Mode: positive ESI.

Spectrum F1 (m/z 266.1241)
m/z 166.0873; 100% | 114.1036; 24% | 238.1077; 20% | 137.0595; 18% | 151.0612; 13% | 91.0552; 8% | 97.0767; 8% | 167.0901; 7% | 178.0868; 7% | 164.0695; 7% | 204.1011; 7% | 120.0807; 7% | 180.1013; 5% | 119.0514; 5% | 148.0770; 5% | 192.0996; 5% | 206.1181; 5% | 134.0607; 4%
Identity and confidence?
Small ions: 97.0767 C5H9N2+. Formula candidates: C10H20NO7+ (53% of fragment height); C11H16N5O3+ (77% of fragment height). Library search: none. It comes off at 3.2 min.

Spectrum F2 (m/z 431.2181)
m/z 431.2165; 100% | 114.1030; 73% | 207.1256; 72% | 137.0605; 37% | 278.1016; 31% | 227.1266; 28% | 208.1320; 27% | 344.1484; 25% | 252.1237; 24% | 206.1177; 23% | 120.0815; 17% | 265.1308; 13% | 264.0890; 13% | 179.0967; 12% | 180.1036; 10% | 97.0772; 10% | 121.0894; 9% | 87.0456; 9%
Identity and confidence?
Small ions: 120.0815 C8H10N+, 114.1030 C5H12N3+, 97.0772 C5H9N2+. Possible markers: 120.0815 (phenylalanine immonium). No formula scored well. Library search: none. It comes off at 3.5 min.

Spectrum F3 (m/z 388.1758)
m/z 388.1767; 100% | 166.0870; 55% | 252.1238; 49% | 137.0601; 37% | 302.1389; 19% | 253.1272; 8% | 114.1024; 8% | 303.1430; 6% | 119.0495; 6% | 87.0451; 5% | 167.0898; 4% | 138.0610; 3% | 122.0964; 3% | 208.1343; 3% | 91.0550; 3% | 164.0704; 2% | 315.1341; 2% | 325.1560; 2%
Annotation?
Tentative composition C21H26NO6+. (p = 0.51). It comes off at 3.5 min.
Annotated peaks: 87.0451: C4H7O2+; 91.0550: C7H7+; 119.0495: C8H7O+; 122.0964: C8H12N+; 166.0870: C9H12NO2+; 208.1343: C12H18NO2+ (C9H8O4 lost); 252.1238: C13H18NO4+ (C8H8O2 lost); 388.1767: precursor

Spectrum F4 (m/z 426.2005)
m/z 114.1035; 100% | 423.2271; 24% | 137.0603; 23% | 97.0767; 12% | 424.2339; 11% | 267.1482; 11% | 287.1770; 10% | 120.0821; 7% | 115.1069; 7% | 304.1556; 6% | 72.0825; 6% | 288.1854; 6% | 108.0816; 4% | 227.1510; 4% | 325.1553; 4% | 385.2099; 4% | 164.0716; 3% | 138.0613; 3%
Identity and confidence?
Small ions: 120.0821 C8H10N+, 97.0767 C5H9N2+. No formula scored well. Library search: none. It comes off at 3.3 min.

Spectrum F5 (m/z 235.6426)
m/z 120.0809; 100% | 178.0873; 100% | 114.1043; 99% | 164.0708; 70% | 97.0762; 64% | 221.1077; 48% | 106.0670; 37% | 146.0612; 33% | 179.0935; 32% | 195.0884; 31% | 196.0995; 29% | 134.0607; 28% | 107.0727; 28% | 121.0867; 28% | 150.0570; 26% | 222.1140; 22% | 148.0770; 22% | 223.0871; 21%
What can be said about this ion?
No formula scored well. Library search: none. It comes off at 3.5 min.

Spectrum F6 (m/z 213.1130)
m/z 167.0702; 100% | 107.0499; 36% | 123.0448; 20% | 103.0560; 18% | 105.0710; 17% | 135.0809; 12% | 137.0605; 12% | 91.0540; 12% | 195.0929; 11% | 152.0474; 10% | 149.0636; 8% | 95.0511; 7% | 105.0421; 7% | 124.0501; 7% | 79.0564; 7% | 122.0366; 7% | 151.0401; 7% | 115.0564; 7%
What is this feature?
Tentative composition C11H17O4+. The call may need more than this one scan. It comes off at 3.4 min.

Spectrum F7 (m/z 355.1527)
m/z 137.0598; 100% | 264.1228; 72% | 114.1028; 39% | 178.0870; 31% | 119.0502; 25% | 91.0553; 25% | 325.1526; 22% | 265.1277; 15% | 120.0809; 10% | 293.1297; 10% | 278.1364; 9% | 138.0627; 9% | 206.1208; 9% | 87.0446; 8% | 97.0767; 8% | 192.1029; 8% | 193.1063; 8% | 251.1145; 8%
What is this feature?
Small ions: 120.0809 C8H10N+, 114.1028 C5H12N3+, 97.0767 C5H9N2+, 91.0553 C7H7+, 87.0446 C4H7O2+. Possible markers: 91.0553 (benzyl or tropylium). No formula scored well. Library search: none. It comes off at 3.6 min.

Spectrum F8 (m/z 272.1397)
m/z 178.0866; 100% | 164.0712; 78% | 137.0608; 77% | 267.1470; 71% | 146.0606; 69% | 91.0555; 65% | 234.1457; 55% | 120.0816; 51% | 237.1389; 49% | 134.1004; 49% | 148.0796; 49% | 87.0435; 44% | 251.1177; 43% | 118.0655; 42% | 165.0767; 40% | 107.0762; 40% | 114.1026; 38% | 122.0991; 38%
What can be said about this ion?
Tentative composition C15H18N3O2+. (p = 0.59). It comes off at 3.7 min.
Annotated peaks: 91.0555: C7H7+ (C8H11N3O2 lost); 114.1026: C5H12N3+ (C10H6O2 lost); 118.0655: C8H8N+ (C7H10N2O2 lost); 120.0816: C8H10N+ (C7H8N2O2 lost); 146.0606: C9H8NO+ (C6H10N2O lost); 164.0712: C9H10NO2+ (C6H8N2 lost); 178.0866: C10H12NO2+ (C5H6N2 lost)

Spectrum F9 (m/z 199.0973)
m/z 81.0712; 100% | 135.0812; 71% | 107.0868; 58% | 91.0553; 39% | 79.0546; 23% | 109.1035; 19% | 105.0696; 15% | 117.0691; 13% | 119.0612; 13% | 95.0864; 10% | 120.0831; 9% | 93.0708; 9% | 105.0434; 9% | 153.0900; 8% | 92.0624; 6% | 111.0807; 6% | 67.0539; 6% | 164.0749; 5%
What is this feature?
Tentative composition C10H15O4+. Another ion of the same compound would help confirm this. (p = 0.78). It comes off at 3.4 min.
Annotated peaks: 67.0539: C5H7+ (C5H8O4 lost); 79.0546: C6H7+ (C4H8O4 lost); 81.0712: C6H9+ (C4H6O4 lost); 91.0553: C7H7+ (C3H8O4 lost); 93.0708: C7H9+ (C3H6O4 lost); 95.0864: C7H11+ (C3H4O4 lost); 105.0696: C8H9+ (C2H6O4 lost); 107.0868: C8H11+ (C2H4O4 lost); 111.0807: C7H11O+ (C3H4O3 lost); 135.0812: C9H11O+ (CH2O2 + H2O lost)

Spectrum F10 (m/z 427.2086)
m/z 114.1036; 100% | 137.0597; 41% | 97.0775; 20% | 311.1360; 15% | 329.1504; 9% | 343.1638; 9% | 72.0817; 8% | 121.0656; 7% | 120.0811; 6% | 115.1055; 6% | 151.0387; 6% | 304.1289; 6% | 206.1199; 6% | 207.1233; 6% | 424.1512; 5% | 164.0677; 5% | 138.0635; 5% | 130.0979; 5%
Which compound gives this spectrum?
Small ions: 121.0656 C8H9O+, 120.0811 C8H10N+, 72.0817 C4H10N+. No formula scored well. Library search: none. It comes off at 3.7 min.

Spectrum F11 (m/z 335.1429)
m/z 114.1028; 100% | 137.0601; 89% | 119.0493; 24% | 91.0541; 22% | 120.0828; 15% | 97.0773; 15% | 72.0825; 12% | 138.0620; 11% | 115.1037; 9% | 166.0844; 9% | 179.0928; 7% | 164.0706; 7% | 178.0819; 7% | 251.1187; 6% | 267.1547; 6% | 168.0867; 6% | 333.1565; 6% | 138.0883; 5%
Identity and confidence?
Small ions: 114.1028 C5H12N3+, 97.0773 C5H9N2+, 91.0541 C7H7+. Possible markers: 91.0541 (benzyl or tropylium). No formula scored well. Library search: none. It comes off at 3.2 min.

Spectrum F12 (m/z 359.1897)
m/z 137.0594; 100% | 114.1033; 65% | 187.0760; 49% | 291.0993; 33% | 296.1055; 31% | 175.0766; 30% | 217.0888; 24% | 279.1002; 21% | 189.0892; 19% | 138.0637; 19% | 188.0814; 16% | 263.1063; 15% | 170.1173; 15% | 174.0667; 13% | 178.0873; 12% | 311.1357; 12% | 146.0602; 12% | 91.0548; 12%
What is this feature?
Small ions: 114.1033 C5H12N3+, 91.0548 C7H7+. No formula scored well. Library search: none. It comes off at 3.4 min.

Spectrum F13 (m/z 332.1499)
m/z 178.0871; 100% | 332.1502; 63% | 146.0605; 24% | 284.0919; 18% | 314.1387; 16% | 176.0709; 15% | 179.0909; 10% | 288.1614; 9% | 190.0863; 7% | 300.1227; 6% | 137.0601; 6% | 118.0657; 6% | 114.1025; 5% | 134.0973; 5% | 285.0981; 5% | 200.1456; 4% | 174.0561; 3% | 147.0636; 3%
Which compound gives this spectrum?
C18H22NO5+; most likely C18H21NO5 as [M+H]+. No structure assigned. (p = 0.82). It comes off at 3.5 min.
Annotated peaks: 118.0657: C8H8N+; 134.0973: C9H12N+ (C9H10O5 lost); 146.0605: C9H8NO+ (C9H14O4 lost); 176.0709: C10H10NO2+ (C8H12O3 lost); 178.0871: C10H12NO2+ (C8H10O3 lost); 288.1614: C17H22NO3+ (CO2 lost); 332.1502: precursor

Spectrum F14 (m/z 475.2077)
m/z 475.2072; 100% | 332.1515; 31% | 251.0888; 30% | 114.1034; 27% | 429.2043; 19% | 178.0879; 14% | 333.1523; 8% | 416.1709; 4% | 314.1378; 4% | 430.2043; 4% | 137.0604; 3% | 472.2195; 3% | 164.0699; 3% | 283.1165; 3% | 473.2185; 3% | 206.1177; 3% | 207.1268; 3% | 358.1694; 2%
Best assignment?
Precursor loses CH2O2 to 429.2043. No formula scored well. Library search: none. It comes off at 3.3 min.

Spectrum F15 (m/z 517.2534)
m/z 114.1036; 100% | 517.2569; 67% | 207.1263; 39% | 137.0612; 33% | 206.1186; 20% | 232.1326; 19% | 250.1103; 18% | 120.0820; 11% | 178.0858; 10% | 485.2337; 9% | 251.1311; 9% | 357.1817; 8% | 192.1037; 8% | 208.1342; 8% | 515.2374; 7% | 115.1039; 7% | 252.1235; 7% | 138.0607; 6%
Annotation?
Small ions: 120.0820 C8H10N+. No formula scored well. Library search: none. It comes off at 3.9 min.

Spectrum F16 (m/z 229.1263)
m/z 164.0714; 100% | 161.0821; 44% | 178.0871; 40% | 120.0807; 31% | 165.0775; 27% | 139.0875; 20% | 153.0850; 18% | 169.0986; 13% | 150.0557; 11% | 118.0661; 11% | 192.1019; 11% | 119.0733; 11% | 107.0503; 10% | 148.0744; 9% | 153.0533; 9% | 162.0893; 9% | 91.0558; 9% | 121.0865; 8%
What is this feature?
No formula scored well. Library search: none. It comes off at 3.7 min.

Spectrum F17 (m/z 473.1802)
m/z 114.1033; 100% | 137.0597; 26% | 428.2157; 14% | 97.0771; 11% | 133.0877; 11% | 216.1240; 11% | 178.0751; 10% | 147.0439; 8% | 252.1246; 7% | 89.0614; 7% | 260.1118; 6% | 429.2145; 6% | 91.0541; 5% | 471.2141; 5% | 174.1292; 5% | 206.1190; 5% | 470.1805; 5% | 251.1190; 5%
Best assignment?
Small ions: 174.1292 C12H16N+, 114.1033 C5H12N3+, 97.0771 C5H9N2+, 91.0541 C7H7+. No formula scored well. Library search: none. It comes off at 3.6 min.

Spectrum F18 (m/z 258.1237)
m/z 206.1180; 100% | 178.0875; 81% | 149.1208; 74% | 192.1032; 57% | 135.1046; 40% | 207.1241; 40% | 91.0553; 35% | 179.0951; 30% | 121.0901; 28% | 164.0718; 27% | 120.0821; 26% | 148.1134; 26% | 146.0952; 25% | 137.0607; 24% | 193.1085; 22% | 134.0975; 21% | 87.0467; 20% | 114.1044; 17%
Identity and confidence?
Small ions: 148.1134 C10H14N+, 134.0975 C9H12N+, 120.0821 C8H10N+, 91.0553 C7H7+. Possible markers: 120.0821 (phenylalanine immonium), 91.0553 (benzyl or tropylium). Formula candidates: C14H16N3O2+ (76% of fragment height). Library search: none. It comes off at 3.3 min.

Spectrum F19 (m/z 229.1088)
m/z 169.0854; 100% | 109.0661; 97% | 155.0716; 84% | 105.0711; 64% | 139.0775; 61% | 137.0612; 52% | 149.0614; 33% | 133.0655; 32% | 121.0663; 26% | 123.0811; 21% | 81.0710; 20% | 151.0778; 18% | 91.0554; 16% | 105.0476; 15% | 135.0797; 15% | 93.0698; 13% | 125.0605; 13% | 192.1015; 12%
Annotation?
C11H17O5+; most likely C11H16O5 as [M+H]+. No structure assigned. (p = 0.93). It comes off at 3.5 min.
Annotated peaks: 81.0710: C6H9+ (C5H8O5 lost); 91.0554: C7H7+ (C4H10O5 lost); 93.0698: C7H9+ (C4H8O5 lost); 105.0711: C8H9+ (C3H8O5 lost); 109.0661: C7H9O+ (C4H8O4 lost); 121.0663: C8H9O+ (C3H8O4 lost); 123.0811: C8H11O+ (C3H6O4 lost); 125.0605: C7H9O2+ (C4H8O3 lost); 133.0655: C9H9O+ (C2H8O4 lost); 149.0614: C9H9O2+ (C2H8O3 lost); 155.0716: C8H11O3+ (C3H6O2 lost)

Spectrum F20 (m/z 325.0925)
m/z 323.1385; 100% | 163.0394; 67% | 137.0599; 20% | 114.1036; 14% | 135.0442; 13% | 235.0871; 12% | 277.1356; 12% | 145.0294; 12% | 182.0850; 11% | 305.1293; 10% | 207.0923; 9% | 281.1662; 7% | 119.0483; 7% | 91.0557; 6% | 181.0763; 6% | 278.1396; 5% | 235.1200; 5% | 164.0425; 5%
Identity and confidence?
C15H17O8+; most likely C15H16O8 as [M+H]+. No structure assigned. Some main peaks are unassigned, so the spectrum may be mixed. It comes off at 3.8 min.

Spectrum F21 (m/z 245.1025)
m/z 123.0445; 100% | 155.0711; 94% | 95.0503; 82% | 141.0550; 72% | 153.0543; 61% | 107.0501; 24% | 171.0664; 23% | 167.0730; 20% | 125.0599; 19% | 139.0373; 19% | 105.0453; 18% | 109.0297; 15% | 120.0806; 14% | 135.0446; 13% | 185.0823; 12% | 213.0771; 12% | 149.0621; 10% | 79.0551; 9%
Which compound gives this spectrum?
Precursor loses CH4O to 213.0771, C2H4O2 to 185.0823. Formula candidates: C11H17O6+ (73% of fragment height). Top candidate: [M+H]+ of C11H16O6. Assuming C11H17O6+: peaks explained: 213.0771 C10H13O5+, 185.0823 C9H13O4+, 171.0664 C8H11O4+, 155.0711 C8H11O3+, 141.0550 C7H9O3+, 135.0446 C8H7O2+, 125.0599 C7H9O2+, 123.0445 C7H7O2+, 109.0297 C6H5O2+, 107.0501 C7H7O+, 95.0503 C6H7O+, 79.0551 C6H7+. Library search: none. It comes off at 3.7 min.

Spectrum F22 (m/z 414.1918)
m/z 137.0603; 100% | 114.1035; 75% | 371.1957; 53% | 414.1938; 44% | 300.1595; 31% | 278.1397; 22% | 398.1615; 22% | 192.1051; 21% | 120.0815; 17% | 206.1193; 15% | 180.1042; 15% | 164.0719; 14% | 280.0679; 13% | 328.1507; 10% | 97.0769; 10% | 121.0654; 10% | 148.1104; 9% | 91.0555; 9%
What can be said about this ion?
Small ions: 120.0815 C8H10N+, 97.0769 C5H9N2+, 91.0555 C7H7+. Possible markers: 120.0815 (phenylalanine immonium). No formula scored well. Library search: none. It comes off at 3.9 min.

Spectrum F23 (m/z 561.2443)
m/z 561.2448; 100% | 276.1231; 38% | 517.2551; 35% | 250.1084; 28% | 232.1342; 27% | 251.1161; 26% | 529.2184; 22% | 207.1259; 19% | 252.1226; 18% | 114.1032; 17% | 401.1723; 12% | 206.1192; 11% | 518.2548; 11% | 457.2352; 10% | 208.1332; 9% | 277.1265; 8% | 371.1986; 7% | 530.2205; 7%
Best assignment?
Precursor loses CH4O to 529.2184, CO2 to 517.2551. Small ions: 114.1032 C5H12N3+. No formula scored well. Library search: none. It comes off at 3.9 min.

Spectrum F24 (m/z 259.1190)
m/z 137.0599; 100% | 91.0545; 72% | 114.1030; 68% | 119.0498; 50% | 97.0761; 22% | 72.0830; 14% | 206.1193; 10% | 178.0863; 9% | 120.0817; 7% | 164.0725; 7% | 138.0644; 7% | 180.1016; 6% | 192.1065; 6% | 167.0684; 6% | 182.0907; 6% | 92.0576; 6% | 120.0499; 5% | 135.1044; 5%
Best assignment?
Small ions: 120.0817 C8H10N+, 97.0761 C5H9N2+, 91.0545 C7H7+. Possible markers: 91.0545 (benzyl or tropylium). Formula candidates: C13H15N4O2+ (66% of fragment height). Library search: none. It comes off at 3.3 min.

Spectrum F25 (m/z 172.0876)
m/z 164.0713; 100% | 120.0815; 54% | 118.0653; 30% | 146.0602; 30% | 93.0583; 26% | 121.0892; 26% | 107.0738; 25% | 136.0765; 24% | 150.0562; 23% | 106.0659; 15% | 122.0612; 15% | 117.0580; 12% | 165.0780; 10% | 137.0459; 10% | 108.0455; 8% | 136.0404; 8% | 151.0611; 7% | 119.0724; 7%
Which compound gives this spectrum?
Small ions: 118.0653 C8H8N+. No formula scored well. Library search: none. It comes off at 3.2 min.

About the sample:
Source given for the study: food metagenome
Mass spectrometer: maXis
Sample: method: C18 reverse phase UHPLC, ESI positive, Bruker maXis impact HD; extract: ethanol-water (19:1); material: Olives_NFS; food category: food_source_plant; setting: solid material, frozen
Project: GFOP - Food - Beverage - Data set 1
MassIVE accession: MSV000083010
